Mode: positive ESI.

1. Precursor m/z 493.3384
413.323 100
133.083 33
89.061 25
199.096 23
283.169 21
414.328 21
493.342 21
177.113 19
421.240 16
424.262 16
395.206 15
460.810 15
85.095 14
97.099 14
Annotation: Fragments with one fitting formula: 97.099 C7H13+, 89.061 C4H9O2+. Retention time: 428 s.

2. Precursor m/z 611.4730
611.475 100 C32H67O10+ precursor
177.114 86 C8H17O4+
133.087 52 C6H13O3+
89.059 42 C4H9O2+
415.256 35 C18H39O10+
329.304 32 C20H41O3+
127.149 26 C9H19+
117.092 25 C6H13O2+
175.131 25
241.251 24 C16H33O+
285.279 22 C18H37O2+
239.139 20
221.141 15 C10H21O5+
523.414 15
Annotation: C32H67O10+; most likely C32H66O10 as [M+H]+. No structure assigned. Retention time: 436 s.
Chance of each structure for C32H66O10 [M+H]+: CCCCCCCCCCCCCCOCCOCCOCCOCCOCCOCCOCCOCCOCCO: 0.38; CCCCCCCCCCCCOCCCCOCCOCCOCCOCCOCCOCCOCCOCCO: 0.09; CCCCCCCCCCCCOCCC(C)OCCOCCOCCOCCOCCOCCOCCOCCO: 0.07; CC(C)(C)OCCCCCCCCCCCCOCCOCCOCCOCCOCCOCCOCCOCCO: 0.05; not listed: 0.41

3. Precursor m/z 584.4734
584.472 100 C30H66NO9+ precursor
567.446 44 C30H63O9+ loss of NH3
568.451 17
133.086 14 C6H13O3+
371.230 11 C16H35O9+
177.109 8
221.141 6
569.456 6
89.060 6 C4H9O2+
330.300 5
175.139 4
197.228 4 C14H29+
141.163 4 C10H21+
567.350 3
Annotation: Best ion formula, uncertain: C30H66NO9+. A better scan would help confirm this. Retention time: 437 s.
Chance of each structure for C30H62O9 [M+NH4]+: CCCCCCCCCCCCCCOCCOCCOCCOCCOCCOCCOCCOCCO: 0.36; CCCCCCCCOCCOCCOCCOCCOCCOCCOCCOCCOCCCCCC: 0.04; CCCCCCCOCCOCCOCCOCCOCCOCCOCCOCCOCCCCCCC: 0.04; not listed: 0.56

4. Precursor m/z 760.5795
760.577 100 C38H82NO13+ precursor
89.058 10
133.087 10 C6H13O3+
283.181 9
177.113 5 C8H17O4+
403.281 4 C25H39O4+
330.308 4
743.538 3
178.119 3
285.279 3 C18H37O2+
90.974 3
197.233 3
141.163 3 C10H21+
221.141 3
Annotation: Best ion formula, uncertain: C38H82NO13+. A better scan would help confirm this. Retention time: 433 s.

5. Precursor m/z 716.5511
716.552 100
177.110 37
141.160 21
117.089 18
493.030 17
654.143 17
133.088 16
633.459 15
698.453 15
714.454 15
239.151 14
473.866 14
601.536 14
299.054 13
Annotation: Best ion formula, uncertain: C36H78NO12+. A better scan would help confirm this. Retention time: 436 s.

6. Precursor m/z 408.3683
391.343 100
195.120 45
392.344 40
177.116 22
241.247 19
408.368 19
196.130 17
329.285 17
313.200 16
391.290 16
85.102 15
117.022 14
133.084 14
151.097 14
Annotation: Best ion formula, uncertain: C22H50NO5+. This ion alone may not settle the call. Retention time: 443 s.

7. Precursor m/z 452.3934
435.368 100 C24H51O6+ loss of NH3
452.392 29 C24H54NO6+ precursor
436.372 25
239.150 11 C10H23O6+
133.085 10
177.108 9
285.278 8
179.109 7
438.385 7
89.063 7
437.374 7
195.124 7 C8H19O5+
151.096 6 C6H15O4+
99.117 6 C7H15+
Annotation: Best ion formula, uncertain: C24H54NO6+. This ion alone may not settle the call. Retention time: 442 s.

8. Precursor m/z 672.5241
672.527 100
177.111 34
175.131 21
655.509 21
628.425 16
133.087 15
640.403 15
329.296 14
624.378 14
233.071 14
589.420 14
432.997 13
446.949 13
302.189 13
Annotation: Best ion formula, uncertain: C34H74NO11+. A better scan would help confirm this. Retention time: 437 s.

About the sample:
Organism: Homo sapiens
Instrument: maXis
Preparation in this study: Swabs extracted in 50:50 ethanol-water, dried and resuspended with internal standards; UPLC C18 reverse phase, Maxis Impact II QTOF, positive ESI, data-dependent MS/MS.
Run details: material: skin swab, lower back; clinical group: healthy; time: Week 7; method: reverse phase C18, positive ESI, Maxis Impact II
Study: Lululemon clothes study
Keywords: clothes, beauty
